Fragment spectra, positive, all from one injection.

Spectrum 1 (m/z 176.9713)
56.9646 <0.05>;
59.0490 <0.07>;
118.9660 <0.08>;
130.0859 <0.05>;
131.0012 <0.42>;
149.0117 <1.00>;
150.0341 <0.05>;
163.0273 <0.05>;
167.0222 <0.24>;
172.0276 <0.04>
No confident formula. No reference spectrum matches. tR 7.1 min.

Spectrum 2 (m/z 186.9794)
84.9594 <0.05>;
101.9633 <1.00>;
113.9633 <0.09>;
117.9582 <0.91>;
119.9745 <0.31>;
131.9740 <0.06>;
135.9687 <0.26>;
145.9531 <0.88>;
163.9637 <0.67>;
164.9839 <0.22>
Likely inorganic or metal-containing ion. tR 7.1 min.

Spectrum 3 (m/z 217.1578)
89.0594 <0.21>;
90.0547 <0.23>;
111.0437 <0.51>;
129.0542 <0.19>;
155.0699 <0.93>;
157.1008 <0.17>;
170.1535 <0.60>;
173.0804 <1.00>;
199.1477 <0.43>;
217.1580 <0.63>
Best ion formula, uncertain: C15H21O+. tR 7.1 min.

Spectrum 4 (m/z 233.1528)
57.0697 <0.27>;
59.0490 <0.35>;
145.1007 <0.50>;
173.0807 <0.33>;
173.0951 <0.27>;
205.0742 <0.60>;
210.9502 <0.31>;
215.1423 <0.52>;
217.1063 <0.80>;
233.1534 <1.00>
The ion is C15H21O2+. tR 7.1 min.
Peak assignments: 233.1534: C15H21O2+ (precursor) | 215.1423: C15H19O+ (H2O lost) | 173.0951: C12H13O+ (C3H8O lost) | 145.1007: C11H13+ (C4H8O2 lost) | 59.0490: C3H7O+ | 57.0697: C4H9+

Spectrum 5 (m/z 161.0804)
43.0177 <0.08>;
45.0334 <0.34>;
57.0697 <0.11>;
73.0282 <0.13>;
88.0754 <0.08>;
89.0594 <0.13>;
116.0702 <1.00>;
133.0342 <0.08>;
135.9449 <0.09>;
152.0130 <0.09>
Likely formula C7H12O4 ([M+H]+, ion C7H13O4+). tR 7.1 min.

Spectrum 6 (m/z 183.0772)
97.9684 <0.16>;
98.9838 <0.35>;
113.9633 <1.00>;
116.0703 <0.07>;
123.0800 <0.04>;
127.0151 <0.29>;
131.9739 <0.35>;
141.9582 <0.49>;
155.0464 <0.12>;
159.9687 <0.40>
Best ion formula, uncertain: C6H16O4P+. Some main peaks are unassigned, so the spectrum may be mixed. tR 7.1 min.

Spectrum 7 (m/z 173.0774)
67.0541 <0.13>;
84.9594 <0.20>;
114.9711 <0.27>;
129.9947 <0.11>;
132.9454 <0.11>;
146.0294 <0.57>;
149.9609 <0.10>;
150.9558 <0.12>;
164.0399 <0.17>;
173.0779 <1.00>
Best ion formula, uncertain: C6H14NaO4+. This ion alone may not settle the call. tR 7.2 min.

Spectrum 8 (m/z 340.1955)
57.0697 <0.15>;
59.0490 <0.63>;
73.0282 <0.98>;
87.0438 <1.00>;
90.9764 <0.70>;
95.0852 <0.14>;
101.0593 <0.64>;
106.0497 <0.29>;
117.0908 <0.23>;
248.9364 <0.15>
Small ions: 117.0908 C6H13O2+, 106.0497 C3H8NO3+, 101.0593 C5H9O2+, 95.0852 C7H11+, 87.0438 C4H7O2+, 73.0282 C3H5O2+, 59.0490 C3H7O+, 57.0697 C4H9+. No confident formula. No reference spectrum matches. tR 7.2 min.

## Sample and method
Organism or sample type: Archangium primigenium
MS platform: Orbitrap Fusion
Method: Orbitrap Fusion
Data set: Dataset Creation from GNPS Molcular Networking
